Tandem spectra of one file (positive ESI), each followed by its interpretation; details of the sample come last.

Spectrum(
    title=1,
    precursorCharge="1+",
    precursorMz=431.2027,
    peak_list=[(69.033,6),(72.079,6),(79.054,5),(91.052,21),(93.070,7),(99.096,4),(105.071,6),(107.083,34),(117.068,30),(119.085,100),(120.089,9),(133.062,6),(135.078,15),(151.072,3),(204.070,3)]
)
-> Low-mass fragments fit 93.070 C7H9+, 72.079 C4H10N+. It comes off at 104 s.

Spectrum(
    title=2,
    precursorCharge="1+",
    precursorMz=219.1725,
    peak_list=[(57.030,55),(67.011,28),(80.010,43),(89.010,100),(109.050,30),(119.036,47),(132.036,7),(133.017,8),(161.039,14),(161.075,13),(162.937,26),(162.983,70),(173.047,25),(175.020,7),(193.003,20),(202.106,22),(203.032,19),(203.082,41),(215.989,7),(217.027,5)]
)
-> The ion is C15H23O+. A better scan would help confirm this. It comes off at 107 s.

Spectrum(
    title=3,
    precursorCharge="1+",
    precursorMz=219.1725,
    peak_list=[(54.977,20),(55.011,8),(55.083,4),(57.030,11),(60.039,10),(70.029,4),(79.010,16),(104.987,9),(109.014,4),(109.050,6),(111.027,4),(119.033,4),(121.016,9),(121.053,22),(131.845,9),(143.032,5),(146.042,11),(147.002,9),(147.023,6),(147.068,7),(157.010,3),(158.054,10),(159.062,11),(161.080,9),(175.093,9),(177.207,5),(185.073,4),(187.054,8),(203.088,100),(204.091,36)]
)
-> The ion is C15H23O+. A better scan would help confirm this. Some main peaks are unassigned, so the spectrum may be mixed. It comes off at 107 s.

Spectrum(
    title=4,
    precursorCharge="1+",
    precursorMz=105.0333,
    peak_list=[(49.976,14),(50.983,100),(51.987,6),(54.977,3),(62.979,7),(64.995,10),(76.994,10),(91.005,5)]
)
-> Ion formula probably C7H5O+. A better scan would help confirm this. Some main peaks are unassigned, so the spectrum may be mixed. It comes off at 108 s.

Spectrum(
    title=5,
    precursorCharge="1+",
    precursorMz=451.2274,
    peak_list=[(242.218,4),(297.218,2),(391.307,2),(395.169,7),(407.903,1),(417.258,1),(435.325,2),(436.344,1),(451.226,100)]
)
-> The ion is C22H36NaO8+. This ion alone may not settle the call. It comes off at 111 s.

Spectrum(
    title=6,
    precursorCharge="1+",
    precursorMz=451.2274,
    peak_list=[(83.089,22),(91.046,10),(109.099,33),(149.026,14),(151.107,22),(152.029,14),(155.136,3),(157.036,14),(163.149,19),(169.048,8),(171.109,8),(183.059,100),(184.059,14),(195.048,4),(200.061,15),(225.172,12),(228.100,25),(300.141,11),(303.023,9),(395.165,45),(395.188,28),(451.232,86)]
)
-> The ion is C22H36NaO8+. This ion alone may not settle the call. It comes off at 111 s.

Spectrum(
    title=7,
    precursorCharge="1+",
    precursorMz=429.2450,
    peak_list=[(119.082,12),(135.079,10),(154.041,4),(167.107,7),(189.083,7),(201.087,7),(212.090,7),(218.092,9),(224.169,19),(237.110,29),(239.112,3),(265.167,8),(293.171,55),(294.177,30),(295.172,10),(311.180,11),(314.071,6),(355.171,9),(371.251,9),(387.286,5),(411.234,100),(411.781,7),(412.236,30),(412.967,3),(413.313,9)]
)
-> Ion C22H37O8+, likely [M+H]+ of C22H36O8; structure open. A better scan would help confirm this. It comes off at 111 s.
Fragment ions: m/z 135.079 C9H11O+ | m/z 167.107 C10H15O2+ | m/z 237.110 C13H17O4+ | m/z 293.171 C17H25O4+ | m/z 295.172 C13H27O7+ | m/z 355.171 C18H27O7+ loss of C4H10O | m/z 411.234 C22H35O7+ loss of H2O

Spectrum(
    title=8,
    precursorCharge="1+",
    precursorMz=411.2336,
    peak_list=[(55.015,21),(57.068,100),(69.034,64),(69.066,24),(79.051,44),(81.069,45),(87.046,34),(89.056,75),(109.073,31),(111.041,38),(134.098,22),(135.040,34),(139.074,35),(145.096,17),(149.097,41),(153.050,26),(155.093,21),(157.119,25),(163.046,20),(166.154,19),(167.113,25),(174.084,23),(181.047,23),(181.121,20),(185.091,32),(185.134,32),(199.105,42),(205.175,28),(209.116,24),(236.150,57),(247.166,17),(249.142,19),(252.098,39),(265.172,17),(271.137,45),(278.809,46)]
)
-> Unknown. It comes off at 111 s.

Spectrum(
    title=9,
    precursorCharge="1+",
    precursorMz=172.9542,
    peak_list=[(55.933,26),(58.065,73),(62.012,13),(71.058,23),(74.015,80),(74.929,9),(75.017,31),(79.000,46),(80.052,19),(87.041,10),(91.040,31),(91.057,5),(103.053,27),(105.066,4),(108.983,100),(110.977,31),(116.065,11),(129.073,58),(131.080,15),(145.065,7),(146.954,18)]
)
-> Ion formula probably C7H3Cl2O+. May be an in-source fragment. Some main peaks are unassigned, so the spectrum may be mixed. It comes off at 113 s.

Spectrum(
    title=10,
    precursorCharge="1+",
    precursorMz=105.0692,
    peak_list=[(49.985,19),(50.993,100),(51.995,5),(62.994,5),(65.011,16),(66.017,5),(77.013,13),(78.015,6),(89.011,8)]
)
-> The ion is C8H9+. A better scan would help confirm this. Some main peaks are unassigned, so the spectrum may be mixed. It comes off at 119 s.

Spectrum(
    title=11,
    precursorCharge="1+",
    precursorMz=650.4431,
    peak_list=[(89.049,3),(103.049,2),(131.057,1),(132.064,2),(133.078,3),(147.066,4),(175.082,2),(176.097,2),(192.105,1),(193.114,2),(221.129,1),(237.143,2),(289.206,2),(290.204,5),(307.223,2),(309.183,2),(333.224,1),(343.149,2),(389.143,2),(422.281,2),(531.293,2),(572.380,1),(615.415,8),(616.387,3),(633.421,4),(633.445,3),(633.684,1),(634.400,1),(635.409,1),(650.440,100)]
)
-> Neutral losses: NH3 to 633.421. Low-mass fragments fit 132.064 C5H10NO3+, 103.049 C3H7N2O2+. It comes off at 121 s.

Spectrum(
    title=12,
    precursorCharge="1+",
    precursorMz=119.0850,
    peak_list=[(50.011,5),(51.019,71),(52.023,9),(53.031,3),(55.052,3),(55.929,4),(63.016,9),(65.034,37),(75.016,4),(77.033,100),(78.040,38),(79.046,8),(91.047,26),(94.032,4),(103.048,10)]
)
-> Ion formula probably C9H11+. A better scan would help confirm this. Some main peaks are unassigned, so the spectrum may be mixed. It comes off at 123 s.

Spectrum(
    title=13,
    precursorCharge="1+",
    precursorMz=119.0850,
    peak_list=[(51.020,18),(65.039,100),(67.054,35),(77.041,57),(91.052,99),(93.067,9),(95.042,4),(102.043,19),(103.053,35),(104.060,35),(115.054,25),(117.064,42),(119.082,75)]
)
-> Low-mass fragments fit 65.039 C5H5+. It comes off at 125 s.

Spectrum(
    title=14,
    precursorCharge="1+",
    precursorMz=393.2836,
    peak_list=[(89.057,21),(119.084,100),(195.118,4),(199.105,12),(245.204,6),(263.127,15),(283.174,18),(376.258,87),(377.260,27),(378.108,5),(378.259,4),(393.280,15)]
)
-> [M+NH4]+ of C21H33N3O3; best candidate, uncertain: CC(C)(C)C(=O)Nc1cc(NC(=O)C(C)(C)C)cc(NC(=O)C(C)(C)C)c1. A better scan would help confirm this. It comes off at 126 s.
Fragment ions: m/z 119.084 C9H11+ | m/z 283.174 C13H23N4O3+ | m/z 376.258 C21H34N3O3+ loss of NH3 | m/z 393.280 precursor
Chance of each structure for C21H33N3O3 [M+NH4]+: CC(C)(C)C(=O)Nc1cc(NC(=O)C(C)(C)C)cc(NC(=O)C(C)(C)C)c1: 0.66 | CC(C)(C)C(=O)Nc1cccc(NC(=O)C(C)(C)C)c1NC(=O)C(C)(C)C: 0.03 | something else: 0.31

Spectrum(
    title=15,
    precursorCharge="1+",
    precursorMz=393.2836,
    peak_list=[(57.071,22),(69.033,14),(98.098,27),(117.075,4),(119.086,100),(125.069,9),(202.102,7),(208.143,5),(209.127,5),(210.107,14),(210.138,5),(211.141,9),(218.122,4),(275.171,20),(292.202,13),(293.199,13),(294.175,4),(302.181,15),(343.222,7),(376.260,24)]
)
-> [M+NH4]+ of C21H33N3O3; best candidate, uncertain: CC(C)(C)C(=O)Nc1cc(NC(=O)C(C)(C)C)cc(NC(=O)C(C)(C)C)c1. Likely class: Benzene and substituted derivatives. A better scan would help confirm this. It comes off at 126 s.
Fragment ions: m/z 57.071 C4H9+ | m/z 69.033 C4H5O+ | m/z 119.086 C9H11+ | m/z 125.069 C6H9N2O+ | m/z 208.143 C11H18N3O+ | m/z 209.127 C11H17N2O2+ | m/z 211.141 C11H19N2O2+ | m/z 292.202 C16H26N3O2+ | m/z 376.260 C21H34N3O3+ loss of NH3
Chance of each structure for C21H33N3O3 [M+NH4]+: CC(C)(C)C(=O)Nc1cc(NC(=O)C(C)(C)C)cc(NC(=O)C(C)(C)C)c1: 0.61 | N-[3,5-bis(2-methylbutanoylamino)phenyl]-2-methylbutanamide, CCC(C)C(=O)Nc1cc(NC(=O)C(C)CC)cc(NC(=O)C(C)CC)c1: 0.04 | something else: 0.35

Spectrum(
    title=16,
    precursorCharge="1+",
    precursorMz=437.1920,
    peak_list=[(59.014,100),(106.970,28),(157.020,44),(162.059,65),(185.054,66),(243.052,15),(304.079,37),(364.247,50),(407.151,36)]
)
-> Ion formula probably C24H30NaO6+. This ion alone may not settle the call. It comes off at 129 s.

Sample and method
Source: Antarctic bacteria
Instrument: Agilent QTOF
Study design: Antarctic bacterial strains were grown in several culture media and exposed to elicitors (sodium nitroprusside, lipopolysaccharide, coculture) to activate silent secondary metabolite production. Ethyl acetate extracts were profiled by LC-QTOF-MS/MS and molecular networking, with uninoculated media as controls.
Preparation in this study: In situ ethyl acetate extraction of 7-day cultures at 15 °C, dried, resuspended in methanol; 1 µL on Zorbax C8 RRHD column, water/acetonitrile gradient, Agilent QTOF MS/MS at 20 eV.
Treatment: sodium nitroprusside (SNP)
Title: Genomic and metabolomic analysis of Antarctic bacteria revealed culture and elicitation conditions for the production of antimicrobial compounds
